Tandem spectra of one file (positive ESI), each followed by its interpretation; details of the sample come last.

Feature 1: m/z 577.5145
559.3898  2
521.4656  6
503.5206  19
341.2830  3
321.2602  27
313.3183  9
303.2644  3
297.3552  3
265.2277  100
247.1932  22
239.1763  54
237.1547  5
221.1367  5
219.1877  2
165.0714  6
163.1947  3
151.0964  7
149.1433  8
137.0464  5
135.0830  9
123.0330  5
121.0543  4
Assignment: Best ion formula, uncertain: C37H69O4+. A better scan would help confirm this. Observed at 4013 s.

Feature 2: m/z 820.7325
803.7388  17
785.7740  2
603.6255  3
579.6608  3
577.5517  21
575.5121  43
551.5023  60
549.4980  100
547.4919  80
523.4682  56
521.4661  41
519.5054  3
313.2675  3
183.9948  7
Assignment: The ion is C51H98NO6+. Observed at 4014 s.

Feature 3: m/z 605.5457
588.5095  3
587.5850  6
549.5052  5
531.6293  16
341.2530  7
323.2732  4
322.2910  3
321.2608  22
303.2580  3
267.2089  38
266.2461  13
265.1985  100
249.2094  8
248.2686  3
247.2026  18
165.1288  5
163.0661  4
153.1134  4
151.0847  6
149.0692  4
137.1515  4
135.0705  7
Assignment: Best ion formula, uncertain: C39H73O4+. Observed at 4015 s.

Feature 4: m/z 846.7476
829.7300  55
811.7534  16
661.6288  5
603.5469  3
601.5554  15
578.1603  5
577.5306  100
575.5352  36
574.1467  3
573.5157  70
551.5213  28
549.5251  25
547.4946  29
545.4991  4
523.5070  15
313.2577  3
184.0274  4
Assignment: Best ion formula, uncertain: C53H100NO6+. A better scan would help confirm this. Observed at 4021 s.

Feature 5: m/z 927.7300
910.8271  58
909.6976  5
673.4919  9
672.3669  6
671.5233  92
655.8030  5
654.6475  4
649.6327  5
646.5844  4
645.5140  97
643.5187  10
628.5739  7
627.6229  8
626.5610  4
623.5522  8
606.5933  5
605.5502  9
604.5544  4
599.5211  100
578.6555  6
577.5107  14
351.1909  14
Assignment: Best ion formula, uncertain: C59H100NaO6+. A better scan would help confirm this. Observed at 4024 s.

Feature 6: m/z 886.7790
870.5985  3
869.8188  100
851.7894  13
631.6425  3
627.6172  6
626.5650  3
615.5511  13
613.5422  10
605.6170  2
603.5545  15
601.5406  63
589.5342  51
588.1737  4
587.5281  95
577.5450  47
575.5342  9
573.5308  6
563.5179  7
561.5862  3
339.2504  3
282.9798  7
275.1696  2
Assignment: Best ion formula, uncertain: C56H104NO6+. Observed at 4026 s.

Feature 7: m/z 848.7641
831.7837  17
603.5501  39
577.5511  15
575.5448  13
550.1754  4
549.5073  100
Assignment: The ion is C53H102NO6+. Class: Glycerolipids. A better scan would help confirm this. Observed at 4034 s.
Assigned peaks: 577.5511 = C38H73O3+; 603.5501 = C36H75O6+

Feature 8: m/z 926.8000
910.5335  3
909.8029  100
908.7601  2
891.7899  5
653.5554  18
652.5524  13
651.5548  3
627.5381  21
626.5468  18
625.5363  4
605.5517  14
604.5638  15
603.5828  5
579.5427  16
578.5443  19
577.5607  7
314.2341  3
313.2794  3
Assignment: Best ion formula, uncertain: C59H106NO6+. What was isolated is the M+2 isotope of that ion. Observed at 4035 s.

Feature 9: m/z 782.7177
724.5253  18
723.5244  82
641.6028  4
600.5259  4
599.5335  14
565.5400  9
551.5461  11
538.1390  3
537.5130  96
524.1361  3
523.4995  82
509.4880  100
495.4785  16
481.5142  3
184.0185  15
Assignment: The ion is C48H96NO6+. A better scan would help confirm this. Observed at 4040 s.

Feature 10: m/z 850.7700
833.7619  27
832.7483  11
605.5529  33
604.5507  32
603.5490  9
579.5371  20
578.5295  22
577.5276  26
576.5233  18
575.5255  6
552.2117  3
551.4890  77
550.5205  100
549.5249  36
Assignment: Best ion formula, uncertain: C53H102NO6+. What was isolated is the M+2 isotope of that ion. Observed at 4042 s.

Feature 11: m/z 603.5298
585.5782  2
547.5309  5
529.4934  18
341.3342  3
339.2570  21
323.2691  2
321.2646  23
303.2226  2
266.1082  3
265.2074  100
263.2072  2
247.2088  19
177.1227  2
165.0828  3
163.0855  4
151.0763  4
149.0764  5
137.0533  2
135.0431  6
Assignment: Best ion formula, uncertain: C39H71O4+. Much of the strong signal is not assigned to this ion. Observed at 4043 s.

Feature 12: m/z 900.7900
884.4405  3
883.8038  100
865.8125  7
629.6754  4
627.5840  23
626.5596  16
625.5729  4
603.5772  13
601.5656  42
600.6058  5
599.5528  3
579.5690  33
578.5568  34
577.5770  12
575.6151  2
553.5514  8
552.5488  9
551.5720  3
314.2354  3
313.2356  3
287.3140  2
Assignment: Best ion formula, uncertain: C57H106NO6+. A better scan would help confirm this. Observed at 4044 s.

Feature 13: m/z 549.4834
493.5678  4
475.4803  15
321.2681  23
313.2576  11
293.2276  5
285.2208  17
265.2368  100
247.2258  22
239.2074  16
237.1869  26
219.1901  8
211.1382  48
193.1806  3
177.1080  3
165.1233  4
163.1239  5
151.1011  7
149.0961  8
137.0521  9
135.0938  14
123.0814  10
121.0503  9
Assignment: The ion is C35H65O4+. A better scan would help confirm this. Observed at 4045 s.

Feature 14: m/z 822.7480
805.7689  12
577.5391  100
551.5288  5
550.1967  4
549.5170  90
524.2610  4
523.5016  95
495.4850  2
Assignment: The ion is C51H100NO6+. A better scan would help confirm this. Observed at 4046 s.

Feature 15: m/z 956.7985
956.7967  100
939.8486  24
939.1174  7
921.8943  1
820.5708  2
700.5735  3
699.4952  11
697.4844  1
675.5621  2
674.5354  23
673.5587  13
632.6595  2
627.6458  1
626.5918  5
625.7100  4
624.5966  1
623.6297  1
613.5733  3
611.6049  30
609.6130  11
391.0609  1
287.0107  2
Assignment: Best ion formula, uncertain: C63H106NO5+. A better scan would help confirm this. Observed at 4051 s.

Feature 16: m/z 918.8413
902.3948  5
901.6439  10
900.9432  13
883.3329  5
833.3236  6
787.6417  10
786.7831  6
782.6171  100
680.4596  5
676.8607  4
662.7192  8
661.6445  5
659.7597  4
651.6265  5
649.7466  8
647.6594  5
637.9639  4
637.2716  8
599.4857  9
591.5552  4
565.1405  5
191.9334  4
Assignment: Best ion formula, uncertain: C58H112NO6+. Much of the strong signal is not assigned to this ion. Observed at 4056 s.

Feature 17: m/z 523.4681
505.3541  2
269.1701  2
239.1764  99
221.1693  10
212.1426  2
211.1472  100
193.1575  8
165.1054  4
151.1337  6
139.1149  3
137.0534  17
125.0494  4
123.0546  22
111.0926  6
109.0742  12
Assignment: The ion is C33H63O4+. A better scan would help confirm this. Observed at 4063 s.

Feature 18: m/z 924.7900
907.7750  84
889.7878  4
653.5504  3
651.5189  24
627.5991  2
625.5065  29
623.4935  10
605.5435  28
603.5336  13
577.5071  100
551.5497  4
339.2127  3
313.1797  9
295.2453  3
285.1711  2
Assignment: The ion is C59H106NO6+. A better scan would help confirm this. Observed at 4073 s.

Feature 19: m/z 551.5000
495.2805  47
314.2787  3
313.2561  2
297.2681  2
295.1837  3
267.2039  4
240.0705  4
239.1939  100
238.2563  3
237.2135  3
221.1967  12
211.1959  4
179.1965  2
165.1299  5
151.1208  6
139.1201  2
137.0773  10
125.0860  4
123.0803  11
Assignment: The ion is C35H67O4+. A better scan would help confirm this. Observed at 4076 s.

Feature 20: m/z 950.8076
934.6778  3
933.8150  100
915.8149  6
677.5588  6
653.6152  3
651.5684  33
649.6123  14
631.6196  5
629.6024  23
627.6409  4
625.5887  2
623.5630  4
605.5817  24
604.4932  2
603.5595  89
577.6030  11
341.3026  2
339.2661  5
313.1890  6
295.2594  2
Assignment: Best ion formula, uncertain: C61H108NO6+. Observed at 4077 s.

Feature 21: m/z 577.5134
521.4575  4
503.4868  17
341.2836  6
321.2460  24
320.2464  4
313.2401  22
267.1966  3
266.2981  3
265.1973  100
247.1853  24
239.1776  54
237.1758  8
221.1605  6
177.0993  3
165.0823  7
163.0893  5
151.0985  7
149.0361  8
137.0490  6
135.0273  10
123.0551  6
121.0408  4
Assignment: Best ion formula, uncertain: C37H69O4+. A better scan would help confirm this. Observed at 4080 s.

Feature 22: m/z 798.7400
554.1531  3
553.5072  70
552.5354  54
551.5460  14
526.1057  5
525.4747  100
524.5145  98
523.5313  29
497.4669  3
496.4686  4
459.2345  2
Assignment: Best ion formula, uncertain: C49H98NO6+. What was isolated is the M+2 isotope of that ion. Observed at 4082 s.

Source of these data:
Sample origin: Homo sapiens
Mass spectrometer: LTQ Orbitrap Velos
Preparation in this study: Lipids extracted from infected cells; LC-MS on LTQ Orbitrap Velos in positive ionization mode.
Treatment: icSARS-CoV delta ORF6 mutant infection
Method: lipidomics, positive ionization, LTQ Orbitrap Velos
Strain: 2B4
Time: 60 h post-infection
Material: cells
Dose: MOI 5
Study: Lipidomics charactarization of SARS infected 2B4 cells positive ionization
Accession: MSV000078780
